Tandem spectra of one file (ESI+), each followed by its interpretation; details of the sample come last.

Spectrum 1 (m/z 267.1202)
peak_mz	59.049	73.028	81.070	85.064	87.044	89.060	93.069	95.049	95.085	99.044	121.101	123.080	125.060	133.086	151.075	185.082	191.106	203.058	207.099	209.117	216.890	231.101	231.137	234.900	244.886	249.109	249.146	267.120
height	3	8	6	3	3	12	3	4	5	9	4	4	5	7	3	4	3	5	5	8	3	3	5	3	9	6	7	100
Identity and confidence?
C12H20NaO5+; most likely C12H20O5 as [M+Na]+. No structure assigned. A better scan would help confirm this. Confidence 0.80. Eluted at 1.7 min.
Peaks: m/z 59.049 C3H7O+ | m/z 73.028 C3H5O2+ | m/z 81.070 C6H9+ | m/z 85.064 C5H9O+ | m/z 87.044 C4H7O2+ | m/z 89.060 C4H9O2+ | m/z 93.069 C7H9+ | m/z 95.049 C6H7O+ | m/z 95.085 C7H11+ | m/z 99.044 C5H7O2+ | m/z 121.101 C9H13+ | m/z 123.080 C8H11O+ | m/z 125.060 C7H9O2+ | m/z 133.086 C6H13O3+ | m/z 151.075 C9H11O2+ | m/z 191.106 C12H15O2+ (H5NaO3 lost) | m/z 207.099 C10H16NaO3+ (C2H4O2 lost) | m/z 209.117 C12H17O3+ (H3NaO2 lost) | m/z 249.109 C12H18NaO4+ (H2O lost) | m/z 267.120 C12H20NaO5+ (precursor)

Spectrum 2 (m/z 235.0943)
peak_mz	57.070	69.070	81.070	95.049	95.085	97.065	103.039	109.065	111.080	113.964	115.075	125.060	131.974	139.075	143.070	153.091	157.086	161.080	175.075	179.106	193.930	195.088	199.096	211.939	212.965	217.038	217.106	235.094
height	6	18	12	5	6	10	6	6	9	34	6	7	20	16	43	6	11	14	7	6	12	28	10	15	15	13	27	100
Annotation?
Ion formula probably C11H16NaO4+. A better scan would help confirm this. Confidence 0.73. Eluted at 1.6 min.
Peaks: m/z 57.070 C4H9+ | m/z 69.070 C5H9+ | m/z 81.070 C6H9+ | m/z 95.049 C6H7O+ | m/z 95.085 C7H11+ | m/z 97.065 C6H9O+ | m/z 103.039 C4H7O3+ | m/z 109.065 C7H9O+ | m/z 111.080 C7H11O+ | m/z 115.075 C6H11O2+ | m/z 125.060 C7H9O2+ | m/z 139.075 C8H11O2+ (C3H5NaO2 lost) | m/z 143.070 C7H11O3+ (C4H5NaO lost) | m/z 153.091 C9H13O2+ (C2H3NaO2 lost) | m/z 157.086 C8H13O3+ (C3H3NaO lost) | m/z 161.080 C7H13O4+ (C4H3Na lost) | m/z 175.075 C11H11O2+ (H5NaO2 lost) | m/z 199.096 C10H15O4+ (CHNa lost) | m/z 235.094 C11H16NaO4+ (precursor)

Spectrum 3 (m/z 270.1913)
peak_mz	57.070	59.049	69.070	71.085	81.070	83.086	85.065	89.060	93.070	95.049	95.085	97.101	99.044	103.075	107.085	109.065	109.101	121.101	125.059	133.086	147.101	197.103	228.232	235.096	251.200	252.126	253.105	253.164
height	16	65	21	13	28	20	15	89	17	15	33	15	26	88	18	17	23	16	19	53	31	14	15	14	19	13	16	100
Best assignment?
Likely 2,5,8,11,14-Pentaoxahexadecan-16-ol, COCCOCCOCCOCCOCCO (C11H24O6, [M+NH4]+). Likely class: Organooxygen compounds. Confidence 0.85. Eluted at 1.7 min.
Peaks: m/z 57.070 C4H9+ | m/z 59.049 C3H7O+ | m/z 69.070 C5H9+ | m/z 71.085 C5H11+ | m/z 81.070 C6H9+ | m/z 83.086 C6H11+ | m/z 85.065 C5H9O+ | m/z 89.060 C4H9O2+ | m/z 93.070 C7H9+ | m/z 95.049 C6H7O+ | m/z 95.085 C7H11+ | m/z 97.101 C7H13+ | m/z 99.044 C5H7O2+ | m/z 103.075 C5H11O2+ (piece *CCOCCOC) | m/z 107.085 C8H11+ | m/z 109.065 C7H9O+ | m/z 109.101 C8H13+ | m/z 121.101 C9H13+ | m/z 125.059 C7H9O2+ | m/z 133.086 C6H13O3+ | m/z 147.101 C7H15O3+ (piece *CCOCCOCCOC) | m/z 197.103 C7H17O6+ (C4H11N lost) | m/z 253.164 C11H25O6+ (NH3 lost)
Structure candidates for C11H24O6 [M+NH4]+, most likely first: 2,5,8,11,14-Pentaoxahexadecan-16-ol, COCCOCCOCCOCCOCCO 0.85 | other 0.15

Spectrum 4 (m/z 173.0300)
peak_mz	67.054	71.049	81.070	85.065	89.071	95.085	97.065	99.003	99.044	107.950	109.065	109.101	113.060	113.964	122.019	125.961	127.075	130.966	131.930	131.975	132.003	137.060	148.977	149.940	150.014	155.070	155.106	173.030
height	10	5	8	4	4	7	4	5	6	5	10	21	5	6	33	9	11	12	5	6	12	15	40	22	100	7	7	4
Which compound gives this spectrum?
Small ions: 99.044 C5H7O2+. Eluted at 1.7 min.

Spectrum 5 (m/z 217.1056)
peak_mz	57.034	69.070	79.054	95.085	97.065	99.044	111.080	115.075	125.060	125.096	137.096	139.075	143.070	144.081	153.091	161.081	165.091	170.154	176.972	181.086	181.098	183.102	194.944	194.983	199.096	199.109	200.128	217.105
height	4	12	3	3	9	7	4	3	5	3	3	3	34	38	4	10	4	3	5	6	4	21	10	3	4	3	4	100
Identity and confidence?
Mass differences fit H2O to 199.096, 2 H2O to 181.086. Small ions: 165.091 C10H13O2+, 161.081 C7H13O4+, 153.091 C9H13O2+, 143.070 C7H11O3+, 139.075 C8H11O2+, 137.096 C9H13O+, 125.096 C8H13O+, 125.060 C7H9O2+, 115.075 C6H11O2+, 111.080 C7H11O+, 99.044 C5H7O2+, 97.065 C6H9O+, 95.085 C7H11+, 79.054 C6H7+, 69.070 C5H9+, 57.034 C3H5O+. Eluted at 1.5 min.

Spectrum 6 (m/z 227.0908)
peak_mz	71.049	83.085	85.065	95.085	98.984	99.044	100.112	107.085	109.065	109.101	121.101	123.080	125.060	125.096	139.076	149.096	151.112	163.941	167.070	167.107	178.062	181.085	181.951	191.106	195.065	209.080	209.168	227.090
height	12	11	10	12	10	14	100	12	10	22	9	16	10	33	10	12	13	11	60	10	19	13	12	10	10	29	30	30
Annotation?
C11H15O5+; most likely C11H14O5 as [M+H]+. No structure assigned. Confidence 0.77. Eluted at 1.7 min.
Peaks: m/z 71.049 C4H7O+ | m/z 83.085 C6H11+ | m/z 85.065 C5H9O+ | m/z 95.085 C7H11+ | m/z 99.044 C5H7O2+ | m/z 107.085 C8H11+ | m/z 109.065 C7H9O+ | m/z 109.101 C8H13+ | m/z 121.101 C9H13+ | m/z 123.080 C8H11O+ | m/z 125.060 C7H9O2+ | m/z 125.096 C8H13O+ | m/z 139.076 C8H11O2+ (C3H4O3 lost) | m/z 149.096 C10H13O+ (CH2O4 lost) | m/z 167.070 C9H11O3+ (C2H4O2 lost) | m/z 178.062 C10H10O3+• | m/z 181.085 C10H13O3+ (CH2O2 lost) | m/z 195.065 C10H11O4+ (CH4O lost) | m/z 209.080 C11H13O4+ (H2O lost) | m/z 227.090 C11H15O5+ (precursor)

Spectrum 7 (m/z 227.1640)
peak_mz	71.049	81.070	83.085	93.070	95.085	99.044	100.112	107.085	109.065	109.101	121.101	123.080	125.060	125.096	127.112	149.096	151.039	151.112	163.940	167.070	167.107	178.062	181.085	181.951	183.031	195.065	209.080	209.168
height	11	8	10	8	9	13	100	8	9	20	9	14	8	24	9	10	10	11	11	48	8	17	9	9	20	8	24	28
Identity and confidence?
C13H23O3+; most likely C13H22O3 as [M+H]+. No structure assigned. Eluted at 1.6 min.

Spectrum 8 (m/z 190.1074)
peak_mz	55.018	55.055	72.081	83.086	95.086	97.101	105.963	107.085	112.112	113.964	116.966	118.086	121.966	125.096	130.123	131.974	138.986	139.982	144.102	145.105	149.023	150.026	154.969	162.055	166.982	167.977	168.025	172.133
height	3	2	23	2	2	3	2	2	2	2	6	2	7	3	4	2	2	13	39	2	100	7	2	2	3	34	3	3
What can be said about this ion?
Ion formula C8H16NO4+; adduct and structure open. Much of the strong signal is not assigned to this ion. Eluted at 1.5 min.

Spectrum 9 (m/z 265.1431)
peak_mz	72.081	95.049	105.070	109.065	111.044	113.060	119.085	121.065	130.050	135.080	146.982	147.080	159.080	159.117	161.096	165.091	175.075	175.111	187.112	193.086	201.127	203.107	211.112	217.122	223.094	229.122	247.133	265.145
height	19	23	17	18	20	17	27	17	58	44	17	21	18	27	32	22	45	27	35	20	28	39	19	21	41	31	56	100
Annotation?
C15H21O4+; most likely C15H20O4 as [M+H]+. No structure assigned. Confidence 0.83. Eluted at 1.5 min.
Peaks: m/z 95.049 C6H7O+ | m/z 105.070 C8H9+ | m/z 109.065 C7H9O+ | m/z 111.044 C6H7O2+ | m/z 113.060 C6H9O2+ | m/z 119.085 C9H11+ | m/z 121.065 C8H9O+ | m/z 135.080 C9H11O+ | m/z 147.080 C10H11O+ | m/z 159.080 C11H11O+ | m/z 159.117 C12H15+ | m/z 161.096 C11H13O+ | m/z 165.091 C10H13O2+ | m/z 175.075 C11H11O2+ (C4H10O2 lost) | m/z 175.111 C12H15O+ (C3H6O3 lost) | m/z 187.112 C13H15O+ (C2H6O3 lost) | m/z 193.086 C11H13O3+ (C4H8O lost) | m/z 201.127 C14H17O+ (CH2O2 + H2O lost) | m/z 203.107 C13H15O2+ (C2H6O2 lost) | m/z 211.112 C15H15O+ (3 H2O lost) | m/z 217.122 C14H17O2+ (CH4O2 lost) | m/z 229.122 C15H17O2+ (2 H2O lost) | m/z 247.133 C15H19O3+ (H2O lost) | m/z 265.145 C15H21O4+ (precursor)

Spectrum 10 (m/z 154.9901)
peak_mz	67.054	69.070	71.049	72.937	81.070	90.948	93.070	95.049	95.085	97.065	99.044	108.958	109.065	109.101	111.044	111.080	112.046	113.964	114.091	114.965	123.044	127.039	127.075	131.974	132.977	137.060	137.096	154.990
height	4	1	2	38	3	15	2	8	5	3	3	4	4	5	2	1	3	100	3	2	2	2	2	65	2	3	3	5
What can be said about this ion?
Reads as inorganic or metal-containing ion. Confidence 0.80. Eluted at 1.6 min.

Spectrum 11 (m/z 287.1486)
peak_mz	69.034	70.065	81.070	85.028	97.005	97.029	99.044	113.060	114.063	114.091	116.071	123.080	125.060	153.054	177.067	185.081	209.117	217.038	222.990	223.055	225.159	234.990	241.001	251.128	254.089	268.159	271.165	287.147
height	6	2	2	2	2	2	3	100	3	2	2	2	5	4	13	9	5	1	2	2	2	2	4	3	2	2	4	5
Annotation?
[M+H]+ of C14H22O6; best candidate, uncertain: C=C(C)C(=O)OCCOCCOCCOC(=O)C(=C)C. Confidence 0.55. Eluted at 1.6 min.
Peaks: m/z 69.034 C4H5O+ | m/z 113.060 C6H9O2+ | m/z 125.060 C7H9O2+ | m/z 185.081 C9H13O4+ | m/z 209.117 C12H17O3+ (C2H6O3 lost) | m/z 287.147 C14H23O6+ (precursor)
Structure candidates for C14H22O6 [M+H]+, most likely first: C=C(C)C(=O)OCCOCCOCCOC(=O)C(=C)C 0.55 | other 0.45

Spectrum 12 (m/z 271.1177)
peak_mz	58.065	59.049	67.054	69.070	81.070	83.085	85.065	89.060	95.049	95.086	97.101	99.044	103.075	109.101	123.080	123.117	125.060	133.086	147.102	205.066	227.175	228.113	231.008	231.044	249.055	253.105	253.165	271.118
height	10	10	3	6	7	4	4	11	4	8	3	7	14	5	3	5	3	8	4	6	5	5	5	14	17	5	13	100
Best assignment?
C13H19O6+; most likely C13H18O6 as [M+H]+. No structure assigned. A better scan would help confirm this. Confidence 0.84. Eluted at 1.5 min.
Peaks: m/z 59.049 C3H7O+ | m/z 67.054 C5H7+ | m/z 69.070 C5H9+ | m/z 81.070 C6H9+ | m/z 83.085 C6H11+ | m/z 85.065 C5H9O+ | m/z 89.060 C4H9O2+ | m/z 95.049 C6H7O+ | m/z 95.086 C7H11+ | m/z 97.101 C7H13+ | m/z 99.044 C5H7O2+ | m/z 103.075 C5H11O2+ | m/z 109.101 C8H13+ | m/z 123.080 C8H11O+ | m/z 123.117 C9H15+ | m/z 125.060 C7H9O2+ | m/z 133.086 C6H13O3+ | m/z 147.102 C7H15O3+ | m/z 271.118 C13H19O6+ (precursor)

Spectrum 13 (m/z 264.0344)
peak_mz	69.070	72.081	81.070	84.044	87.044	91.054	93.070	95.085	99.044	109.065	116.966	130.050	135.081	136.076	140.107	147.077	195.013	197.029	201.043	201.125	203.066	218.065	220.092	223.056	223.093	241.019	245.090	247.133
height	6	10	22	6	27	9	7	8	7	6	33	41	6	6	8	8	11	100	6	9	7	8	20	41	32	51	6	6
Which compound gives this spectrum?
Small ions: 130.050 C5H8NO3+, 99.044 C5H7O2+, 91.054 C7H7+, 84.044 C4H6NO+. Eluted at 1.7 min.

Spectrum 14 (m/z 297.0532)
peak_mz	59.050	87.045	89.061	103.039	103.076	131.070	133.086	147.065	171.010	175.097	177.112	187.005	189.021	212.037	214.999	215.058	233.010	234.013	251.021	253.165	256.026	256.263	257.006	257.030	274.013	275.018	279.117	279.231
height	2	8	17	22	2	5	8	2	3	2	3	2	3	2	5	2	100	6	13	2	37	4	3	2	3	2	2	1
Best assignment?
Small ions: 131.070 C6H11O3+, 103.039 C4H7O3+. Eluted at 1.7 min.

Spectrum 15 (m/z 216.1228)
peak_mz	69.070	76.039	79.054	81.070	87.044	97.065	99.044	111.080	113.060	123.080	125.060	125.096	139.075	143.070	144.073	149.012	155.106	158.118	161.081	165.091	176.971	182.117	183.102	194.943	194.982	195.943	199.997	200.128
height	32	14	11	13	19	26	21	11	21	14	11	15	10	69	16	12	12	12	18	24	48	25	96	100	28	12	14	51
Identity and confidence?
Ion formula probably C10H18NO4+. Eluted at 1.7 min.

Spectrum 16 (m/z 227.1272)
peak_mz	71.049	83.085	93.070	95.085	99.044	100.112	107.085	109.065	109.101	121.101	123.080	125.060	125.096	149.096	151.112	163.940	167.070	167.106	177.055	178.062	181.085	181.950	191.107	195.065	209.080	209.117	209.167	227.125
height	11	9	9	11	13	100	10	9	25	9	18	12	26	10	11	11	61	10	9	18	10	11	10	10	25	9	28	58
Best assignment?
Mass differences fit C5H8O4 to 95.085. Small ions: 151.112 C10H15O+, 149.096 C10H13O+, 125.096 C8H13O+, 125.060 C7H9O2+, 123.080 C8H11O+, 121.101 C9H13+, 109.101 C8H13+, 109.065 C7H9O+, 107.085 C8H11+, 99.044 C5H7O2+, 95.085 C7H11+, 93.070 C7H9+, 83.085 C6H11+, 71.049 C4H7O+. Eluted at 1.7 min.

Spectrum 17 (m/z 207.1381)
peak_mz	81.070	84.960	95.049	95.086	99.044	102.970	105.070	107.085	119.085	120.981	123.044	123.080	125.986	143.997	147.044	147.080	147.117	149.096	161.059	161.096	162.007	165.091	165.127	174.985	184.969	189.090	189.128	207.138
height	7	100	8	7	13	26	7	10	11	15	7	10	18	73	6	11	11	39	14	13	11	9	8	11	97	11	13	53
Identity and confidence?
Ion formula C13H19O2+; adduct and structure open. A better scan would help confirm this. Much of the strong signal is not assigned to this ion. Eluted at 1.6 min.

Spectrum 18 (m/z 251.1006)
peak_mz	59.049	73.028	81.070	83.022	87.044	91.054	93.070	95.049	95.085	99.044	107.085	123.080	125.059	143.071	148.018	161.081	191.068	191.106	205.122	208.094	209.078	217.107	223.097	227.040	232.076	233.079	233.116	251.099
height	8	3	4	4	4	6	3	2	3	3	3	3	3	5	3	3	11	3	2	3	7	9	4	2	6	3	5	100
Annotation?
Ion formula probably C10H16N2NaO4+. Confidence 0.56. Eluted at 1.6 min.
Peaks: m/z 59.049 C3H7O+ | m/z 73.028 C3H5O2+ | m/z 81.070 C6H9+ | m/z 87.044 C4H7O2+ | m/z 91.054 C7H7+ | m/z 93.070 C7H9+ | m/z 95.049 C6H7O+ | m/z 95.085 C7H11+ | m/z 99.044 C5H7O2+ | m/z 107.085 C8H11+ | m/z 123.080 C8H11O+ | m/z 125.059 C7H9O2+ | m/z 143.071 C7H11O3+ | m/z 161.081 C7H13O4+ (C3H3N2Na lost) | m/z 191.068 C9H12NaO3+ (CH4N2O lost) | m/z 208.094 C9H15NNaO3+ (HNCO lost) | m/z 209.078 C9H14NaO4+ (CH2N2 lost) | m/z 251.099 C10H16N2NaO4+ (precursor)

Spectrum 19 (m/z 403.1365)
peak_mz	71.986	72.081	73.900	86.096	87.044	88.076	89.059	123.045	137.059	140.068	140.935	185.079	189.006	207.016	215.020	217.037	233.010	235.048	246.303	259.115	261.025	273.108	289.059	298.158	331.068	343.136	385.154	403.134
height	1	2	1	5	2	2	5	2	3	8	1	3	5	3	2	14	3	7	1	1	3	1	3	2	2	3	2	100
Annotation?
Small ions: 89.059 C4H9O2+, 88.076 C4H10NO+, 87.044 C4H7O2+, 86.096 C5H12N+, 72.081 C4H10N+. Eluted at 1.7 min.

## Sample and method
MS platform: Q Exactive
Preparation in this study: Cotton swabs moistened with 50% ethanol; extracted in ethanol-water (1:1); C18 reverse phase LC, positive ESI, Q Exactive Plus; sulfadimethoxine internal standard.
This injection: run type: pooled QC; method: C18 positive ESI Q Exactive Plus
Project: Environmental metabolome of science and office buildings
